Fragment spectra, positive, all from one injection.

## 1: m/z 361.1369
72.081; 9 C4H10N+
118.086; 12 C5H12NO2+
127.050; 16 C5H7N2O2+
143.032; 24 C4H8NaO4+
143.117; 4
159.078; 3
173.056; 12 C6H9N2O4+
189.124; 18 C8H17N2O3+
198.087; 4
241.095; 100 C12H14N2NaO2+
242.097; 4
244.092; 9
297.155; 5
Best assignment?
Likely formula C16H22N2O6 ([M+Na]+, ion C16H22N2NaO6+). Another ion of the same compound would help confirm this. Estimated probability 0.83. RT 0.4 min.

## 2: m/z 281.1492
122.071; 4
123.079; 10
138.022; 4
160.076; 100 C10H10NO+
172.076; 4
184.076; 4
200.094; 8
201.102; 17 C12H13N2O+
202.086; 8 C12H12NO2+
231.113; 25 C13H15N2O2+
281.149; 7 C14H21N2O4+ precursor
What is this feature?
Likely formula C14H20N2O4 ([M+H]+, ion C14H21N2O4+). A better scan would help confirm this. Estimated probability 0.73. RT 0.5 min.

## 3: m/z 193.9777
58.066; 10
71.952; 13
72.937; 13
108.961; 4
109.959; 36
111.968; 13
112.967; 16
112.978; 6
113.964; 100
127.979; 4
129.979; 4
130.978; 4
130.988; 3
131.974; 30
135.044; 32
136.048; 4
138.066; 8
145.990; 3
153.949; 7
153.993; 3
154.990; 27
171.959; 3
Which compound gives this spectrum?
Reads as inorganic or metal-containing ion. Estimated probability 0.80. RT 2.9 min.

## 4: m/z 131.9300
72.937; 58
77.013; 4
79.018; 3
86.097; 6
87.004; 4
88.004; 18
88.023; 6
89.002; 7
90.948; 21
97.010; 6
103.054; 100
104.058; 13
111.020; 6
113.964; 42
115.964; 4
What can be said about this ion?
Probably not a sample metabolite as such: iron adduct ion, FeC2H3NCl+. A better scan would help confirm this. Estimated probability 0.95. RT 3.0 min.

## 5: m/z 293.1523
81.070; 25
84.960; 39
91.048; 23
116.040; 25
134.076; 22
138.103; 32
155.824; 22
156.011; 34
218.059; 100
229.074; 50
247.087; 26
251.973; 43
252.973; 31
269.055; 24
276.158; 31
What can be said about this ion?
Small ions: 138.103 C7H12N3+, 81.070 C6H9+. RT 3.1 min.

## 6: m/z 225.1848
57.070; 35 C4H9+
67.055; 36 C5H7+
69.070; 26 C5H9+
81.070; 100 C6H9+
84.960; 27
85.065; 39 C5H9O+
93.070; 29 C7H9+
95.086; 85 C7H11+
107.085; 43 C8H11+
109.101; 33 C8H13+
121.101; 30 C9H13+
133.101; 25
143.919; 74
156.975; 27
161.930; 26
163.148; 26 C12H19+
184.946; 24
189.165; 33 C14H21+
201.007; 32
201.972; 26
202.010; 82
220.021; 25
What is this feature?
The ion is C14H25O2+. A better scan would help confirm this. Estimated probability 0.98. RT 4.4 min.

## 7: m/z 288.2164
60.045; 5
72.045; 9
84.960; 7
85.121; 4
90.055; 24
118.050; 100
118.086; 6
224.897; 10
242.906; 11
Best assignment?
Tentative composition C15H30NO4+. Another ion of the same compound would help confirm this. Estimated probability 0.68. RT 4.5 min.

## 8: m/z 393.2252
71.034; 5
93.069; 6 C7H9+
149.023; 6 C8H5O3+
185.201; 7
241.099; 8
303.191; 11
331.187; 7 C18H28NaO4+
357.203; 8
362.233; 14
375.215; 45 C20H32NaO5+
376.249; 8
393.226; 100 C20H34NaO6+ precursor
Annotation?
Likely formula C20H34O6 ([M+Na]+, ion C20H34NaO6+). Estimated probability 0.70. RT 4.5 min.
Chance of each structure for C20H34O6 [M+Na]+: 29% 6-keto-PGF1a, CCCCCC(O)C=CC1C(O)CC(O)C1CC(=O)CCCCC(=O)O; 3% grayanotoxin III, CC1(O)CC23CC(O)C4(O)C(CC(O)C4(C)C)C(C)(O)C2CCC1C3O; 68% something else

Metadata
Sample origin: Mus musculus
MS platform: Q Exactive
Extract: methanol-water (4:1)
Method: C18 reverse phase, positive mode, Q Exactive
Material: serum
Treatment: control (no sleep deprivation)
Strain: C57BL/6N
Health: healthy
Title: ONR Primary - plasma
Repository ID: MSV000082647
